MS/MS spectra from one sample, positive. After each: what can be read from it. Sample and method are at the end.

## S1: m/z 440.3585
57.0704 <0.24> [C4H9+]  62.0605 <0.11>  71.0859 <0.28> [C5H11+]  75.0444 <0.07> [C3H7O2+]  81.0701 <0.07> [C6H9+]  83.0858 <0.08> [C6H11+]
85.1014 <0.32> [C6H13+]  89.0599 <1.00> [C4H9O2+]  93.0700 <0.07> [C7H9+]  95.0858 <0.13> [C7H11+]  107.0854 <0.12> [C8H11+]  109.1013 <0.10> [C8H13+]
119.0858 <0.08> [C9H11+]  121.1011 <0.10> [C9H13+]  133.0862 <0.44> [C6H13O3+]  133.1015 <0.10> [C10H13+]  135.1168 <0.06> [C10H15+]  145.1014 <0.09> [C11H13+]
147.1168 <0.08> [C11H15+]  163.1487 <0.06> [C12H19+]  173.1330 <0.08> [C13H17+]  177.1124 <0.14> [C8H17O4+]  187.1489 <0.08> [C14H19+]  189.1641 <0.08> [C14H21+]
201.1640 <0.09> [C15H21+]  229.2158 <0.07> [C14H29O2+]  283.1742 <0.08> [C12H27O7+]  423.3325 <0.16> [C22H47O7+ (loss of NH3)]
ID: [M+NH4]+ of C22H46O7; a weak lead is CCCCCCCCCCOCCOCCOCCOCCOCCOCCO or something close to it. Class: Organooxygen compounds. (p = 0.57). It comes off at 6.3 min.
Possible structures for C22H46O7 [M+NH4]+ (probability): CCCCCCCCCCOCCOCCOCCOCCOCCOCCO: 0.57; CC(C)CCCCCCCOCCOCCOCCOCCOCCOCCO: 0.06; none of these: 0.37

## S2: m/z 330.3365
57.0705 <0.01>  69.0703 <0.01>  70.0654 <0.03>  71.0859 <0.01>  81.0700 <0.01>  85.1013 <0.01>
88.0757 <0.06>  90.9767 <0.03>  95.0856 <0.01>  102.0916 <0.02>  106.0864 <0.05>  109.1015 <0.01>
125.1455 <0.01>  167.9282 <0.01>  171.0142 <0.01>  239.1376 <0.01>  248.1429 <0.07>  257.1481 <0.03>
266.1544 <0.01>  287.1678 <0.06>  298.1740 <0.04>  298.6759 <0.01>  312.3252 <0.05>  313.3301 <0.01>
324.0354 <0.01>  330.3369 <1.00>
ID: Ion formula probably C20H44NO2+. It comes off at 6.3 min.

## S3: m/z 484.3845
57.0703 <0.24> [C4H9+]  67.0547 <0.03>  70.0654 <0.05>  71.0859 <0.24> [C5H11+]  73.0652 <0.04> [C4H9O+]  83.0855 <0.03>
85.1014 <0.28> [C6H13+]  89.0599 <1.00> [C4H9O2+]  99.0303 <0.03>  116.9170 <0.03>  117.0909 <0.03>  119.8427 <0.03>
133.0863 <0.55> [C6H13O3+]  177.1124 <0.13> [C8H17O4+]  229.2165 <0.05> [C14H29O2+]  327.2000 <0.05>  378.7860 <0.03>  467.3565 <0.07> [C24H51O8+ (loss of NH3)]
475.5432 <0.03>
ID: [M+NH4]+ of C24H50O8; a weak lead is CCCCCCCCCCOCCOCCOCCOCCOCCOCCOCCO or something close to it. (p = 0.67). It comes off at 6.3 min.
Possible structures for C24H50O8 [M+NH4]+ (probability): CCCCCCCCCCOCCOCCOCCOCCOCCOCCOCCO: 0.67; none of these: 0.33

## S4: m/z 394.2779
55.0548 <0.07> [C4H7+]  67.0547 <0.14> [C5H7+]  69.0703 <0.34> [C5H9+]  79.0545 <0.09> [C6H7+]  81.0701 <1.00> [C6H9+]  83.0857 <0.10> [C6H11+]
93.0700 <0.30> [C7H9+]  95.0856 <0.74> [C7H11+]  97.1012 <0.09> [C7H13+]  105.0701 <0.07> [C8H9+]  107.0857 <0.36> [C8H11+]  109.1014 <0.52> [C8H13+]
111.1172 <0.06> [C8H15+]  119.0854 <0.11> [C9H11+]  121.1013 <0.47> [C9H13+]  122.0271 <0.81> [C3H8NO2S+]  123.1170 <0.32> [C9H15+]  133.1013 <0.08> [C10H13+]
135.1170 <0.33> [C10H15+]  137.1327 <0.14> [C10H17+]  147.1165 <0.10> [C11H15+]  149.1326 <0.43> [C11H17+]  161.1324 <0.08> [C12H17+]  163.1485 <0.15> [C12H19+]
177.1644 <0.07> [C13H21+]  189.1634 <0.06> [C14H21+]  191.1798 <0.07> [C14H23+]  203.1794 <0.06> [C15H23+]
ID: [M+H]+ of C23H39NO2S; best candidate, uncertain: S-geranylgeranyl-cysteine, CC(C)=CCCC(C)=CCCC(C)=CCCC(C)=CCSCC(N)C(=O)O. Class: Prenol lipids. (p = 0.59). It comes off at 6.3 min.
Possible structures for C23H39NO2S [M+H]+ (probability): S-geranylgeranyl-cysteine, CC(C)=CCCC(C)=CCCC(C)=CCCC(C)=CCSCC(N)C(=O)O: 0.59; CC(C)=CCCC(C)=CCC(C=C(C)CCC=C(C)C)SCC(N)C(=O)O: 0.06; CC(C)=CCCC(C)=CCCC(C)=CCCC(C)=CCNC(CS)C(=O)O: 0.05; CC(C)=CCCC(C)=CCCC(C)=CCCC(C)=CCOC(=O)C(N)CS: 0.03; none of these: 0.27

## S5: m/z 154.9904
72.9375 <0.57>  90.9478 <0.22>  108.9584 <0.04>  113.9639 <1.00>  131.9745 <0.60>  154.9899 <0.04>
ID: Likely inorganic or metal-containing ion. (p = 0.80). It comes off at 6.3 min.

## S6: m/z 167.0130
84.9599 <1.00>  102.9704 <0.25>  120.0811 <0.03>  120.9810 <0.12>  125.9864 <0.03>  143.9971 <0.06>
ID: Likely inorganic or metal-containing ion. (p = 0.80). It comes off at 6.3 min.

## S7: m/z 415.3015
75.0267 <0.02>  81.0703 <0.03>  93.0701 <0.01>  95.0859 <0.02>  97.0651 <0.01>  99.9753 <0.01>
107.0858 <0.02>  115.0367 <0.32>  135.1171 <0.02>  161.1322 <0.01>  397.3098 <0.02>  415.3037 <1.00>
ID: By mass alone: 107.0858 C8H11+, 95.0859 C7H11+, 81.0703 C6H9+. It comes off at 6.3 min.

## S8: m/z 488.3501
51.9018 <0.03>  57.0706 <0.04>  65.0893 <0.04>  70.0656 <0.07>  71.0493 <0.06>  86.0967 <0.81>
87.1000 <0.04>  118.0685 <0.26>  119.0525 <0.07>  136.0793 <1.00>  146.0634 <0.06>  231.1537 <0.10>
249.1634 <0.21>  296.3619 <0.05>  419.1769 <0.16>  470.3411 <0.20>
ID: Ion formula probably C26H51NO5P+. Another ion of the same compound would help confirm this. Some main peaks are unassigned, so the spectrum may be mixed. It comes off at 6.4 min.

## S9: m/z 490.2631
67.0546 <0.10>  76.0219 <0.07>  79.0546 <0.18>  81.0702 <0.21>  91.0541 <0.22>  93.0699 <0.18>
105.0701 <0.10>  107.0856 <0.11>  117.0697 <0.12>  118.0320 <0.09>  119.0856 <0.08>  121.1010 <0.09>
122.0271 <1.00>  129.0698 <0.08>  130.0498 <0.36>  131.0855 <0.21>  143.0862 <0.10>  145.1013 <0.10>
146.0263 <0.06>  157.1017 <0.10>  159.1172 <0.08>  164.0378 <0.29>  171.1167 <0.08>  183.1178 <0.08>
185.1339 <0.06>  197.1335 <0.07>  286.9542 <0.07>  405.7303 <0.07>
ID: Tentative formulas, best first: C27H40NO5S+, score 0.67. Under C27H40NO5S+: peaks explained: 197.1335 C15H17+, 183.1178 C14H15+, 171.1167 C13H15+, 164.0378 C5H10NO3S+, 159.1172 C12H15+, 157.1017 C12H13+, 146.0263 C5H8NO2S+, 145.1013 C11H13+, 143.0862 C11H11+, 131.0855 C10H11+, 130.0498 C5H8NO3+, 129.0698 C10H9+, 122.0271 C3H8NO2S+, 121.1010 C9H13+, 119.0856 C9H11+, 118.0320 C4H8NOS+, 117.0697 C9H9+, 107.0856 C8H11+, 105.0701 C8H9+, 93.0699 C7H9+, 91.0541 C7H7+, 81.0702 C6H9+, 79.0546 C6H7+, 76.0219 C2H6NS+, 67.0546 C5H7+. It comes off at 6.4 min.

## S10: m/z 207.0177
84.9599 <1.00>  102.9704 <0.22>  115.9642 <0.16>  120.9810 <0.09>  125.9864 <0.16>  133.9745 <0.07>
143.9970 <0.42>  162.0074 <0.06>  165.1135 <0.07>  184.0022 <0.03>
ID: Likely inorganic or metal-containing ion. (p = 0.80). It comes off at 6.5 min.

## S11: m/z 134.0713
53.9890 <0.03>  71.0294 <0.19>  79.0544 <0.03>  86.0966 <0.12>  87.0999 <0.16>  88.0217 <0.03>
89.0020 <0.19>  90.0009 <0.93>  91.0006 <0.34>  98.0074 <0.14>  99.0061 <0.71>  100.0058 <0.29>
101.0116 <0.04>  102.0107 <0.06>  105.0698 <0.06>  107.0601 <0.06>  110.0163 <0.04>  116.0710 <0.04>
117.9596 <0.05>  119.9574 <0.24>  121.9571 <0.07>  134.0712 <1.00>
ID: Composition C7H8N3+; not identified further. This scan alone may not settle the call. Some main peaks are unassigned, so the spectrum may be mixed. It comes off at 6.5 min.

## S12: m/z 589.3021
124.0761 <0.03>  140.0685 <0.02>  180.1021 <0.58> [C10H14NO2+]  271.1433 <0.03>  299.1389 <1.00> [C17H19N2O3+]  300.1425 <0.09>
301.1545 <0.02>  303.1700 <0.24> [C17H23N2O3+]  464.2184 <0.03>
ID: [M+H]+ of C33H40N4O6; a weak lead is C=CC1=C(C)C(Cc2[nH]c(Cc3[nH]c(C=C4NC(=O)C(C)=C4CC)c(C)c3CCC(=O)O)c(CCC(=O)O)c2C)NC1=O or something close to it. (p = 0.51). It comes off at 6.5 min.

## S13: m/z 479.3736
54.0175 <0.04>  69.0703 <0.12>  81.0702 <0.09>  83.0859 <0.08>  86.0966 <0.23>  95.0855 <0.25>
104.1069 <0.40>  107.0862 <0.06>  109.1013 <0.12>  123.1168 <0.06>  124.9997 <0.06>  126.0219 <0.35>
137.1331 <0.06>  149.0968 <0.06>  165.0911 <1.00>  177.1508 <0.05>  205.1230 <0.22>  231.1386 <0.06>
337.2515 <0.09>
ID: By mass alone: 149.0968 C10H13O+, 137.1331 C10H17+, 123.1168 C9H15+, 109.1013 C8H13+, 107.0862 C8H11+, 104.1069 C5H14NO+, 95.0855 C7H11+, 86.0966 C5H12N+, 83.0859 C6H11+, 81.0702 C6H9+, 69.0703 C5H9+. Often a marker: 104.1069 (choline), 86.0966 (leucine or isoleucine immonium); isomers are possible. It comes off at 6.5 min.

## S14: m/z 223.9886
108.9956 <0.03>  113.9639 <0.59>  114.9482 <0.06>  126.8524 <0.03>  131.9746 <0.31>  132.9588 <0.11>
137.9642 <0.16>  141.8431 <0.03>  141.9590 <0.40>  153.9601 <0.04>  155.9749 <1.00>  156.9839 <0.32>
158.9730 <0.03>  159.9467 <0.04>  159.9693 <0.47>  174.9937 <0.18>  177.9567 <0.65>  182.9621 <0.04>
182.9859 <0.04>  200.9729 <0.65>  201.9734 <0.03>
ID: Likely inorganic or metal-containing ion. (p = 0.80). It comes off at 6.5 min.

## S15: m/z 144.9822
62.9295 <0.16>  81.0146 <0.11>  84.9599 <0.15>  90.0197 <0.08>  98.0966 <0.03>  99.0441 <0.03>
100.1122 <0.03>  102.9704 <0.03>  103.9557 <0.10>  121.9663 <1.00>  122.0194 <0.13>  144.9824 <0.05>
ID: Likely inorganic or metal-containing ion. (p = 0.80). It comes off at 6.5 min.

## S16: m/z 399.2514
55.0549 <0.33> [C4H7+]  57.0704 <0.98> [C4H9+ from *CCCC]  59.0496 <0.07> [C3H7O+]  60.0814 <0.06>  69.0704 <0.06> [C5H9+]  71.0859 <0.11> [C5H11+]
73.0287 <0.05> [C3H5O2+]  75.0262 <0.05>  83.0858 <0.37> [C6H11+]  85.0286 <1.00> [C4H5O2+]  85.1017 <0.09> [C6H13+]  89.1080 <0.04>
95.0857 <0.09> [C7H11+]  98.9844 <0.18> [H4O4P+]  101.0963 <0.50> [C6H13O+ from *CCOCCCC]  109.1013 <0.06> [C8H13+]  111.0440 <0.19> [C6H7O2+]  129.0548 <0.06> [C6H9O3+]
143.0110 <0.08> [C2H8O5P+]  168.8961 <0.04>  199.0732 <0.91> [C6H16O5P+]  292.2874 <0.05>  299.1624 <0.27> [C12H28O6P+ from *OP(=O)(OCCOCCCC)OCCOCCCC]  340.2554 <0.07>
399.2521 <0.26> [C18H40O7P+ (precursor)]
ID: [M+H]+ of C18H39O7P, probably Tri(butoxyethyl)phosphate, CCCCOCCOP(=O)(OCCOCCCC)OCCOCCCC. Class: Organic phosphoric acids and derivatives. (p = 0.80). It comes off at 6.5 min.
Possible structures for C18H39O7P [M+H]+ (probability): Tri(butoxyethyl)phosphate, CCCCOCCOP(=O)(OCCOCCCC)OCCOCCCC: 0.80; none of these: 0.20

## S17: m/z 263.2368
57.0705 <0.07> [C4H9+]  67.0547 <0.31> [C5H7+]  69.0702 <0.14> [C5H9+]  71.0858 <0.06> [C5H11+]  81.0701 <0.60> [C6H9+]  83.0858 <0.06> [C6H11+]
91.0544 <0.06> [C7H7+]  93.0701 <0.16> [C7H9+]  95.0856 <0.68> [C7H11+]  105.0700 <0.08> [C8H9+]  107.0860 <0.07> [C8H11+]  109.1014 <0.54> [C8H13+]
119.0857 <0.16> [C9H11+]  121.1014 <0.14> [C9H13+]  123.1168 <0.23> [C9H15+]  133.1014 <0.20> [C10H13+]  135.1170 <0.14> [C10H15+]  137.1329 <0.07> [C10H17+]
147.1170 <0.13> [C11H15+]  149.1329 <0.16> [C11H17+]  161.1327 <0.22> [C12H17+]  163.1490 <0.13> [C12H19+]  165.1643 <0.07> [C12H21+ (loss of C6H10O)]  175.1487 <0.07> [C13H19+ (loss of C5H12O)]
179.1796 <0.06> [C13H23+ (loss of C5H8O)]  189.1634 <0.06> [C14H21+ (loss of C4H10O)]  245.2265 <0.61> [C18H29+ (loss of H2O)]  263.2372 <1.00> [C18H31O+ (precursor)]
ID: Composition C18H31O+; not identified further. Class: Fatty Acyls. (p = 1.00). It comes off at 6.5 min.

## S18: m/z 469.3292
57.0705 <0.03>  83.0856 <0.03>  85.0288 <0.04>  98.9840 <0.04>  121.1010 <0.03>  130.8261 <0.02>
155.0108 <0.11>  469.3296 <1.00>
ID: Tentative formulas, best first: C23H50O7P+, score 0.51; C28H46NaO4+, score 0.09. If right, neutral C23H49O7P, [M+H]+. Under C23H50O7P+: peaks explained: 155.0108 C3H8O5P+, 121.1010 C9H13+, 98.9840 H4O4P+, 85.0288 C4H5O2+, 83.0856 C6H11+, 57.0705 C4H9+. It comes off at 6.5 min.

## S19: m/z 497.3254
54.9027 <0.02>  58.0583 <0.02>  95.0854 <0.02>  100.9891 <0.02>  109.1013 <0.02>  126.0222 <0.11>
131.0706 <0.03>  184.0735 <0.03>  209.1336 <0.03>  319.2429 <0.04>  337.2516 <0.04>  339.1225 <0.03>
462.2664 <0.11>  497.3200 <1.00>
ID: By mass alone: 131.0706 C6H11O3+, 109.1013 C8H13+, 95.0854 C7H11+. It comes off at 6.6 min.
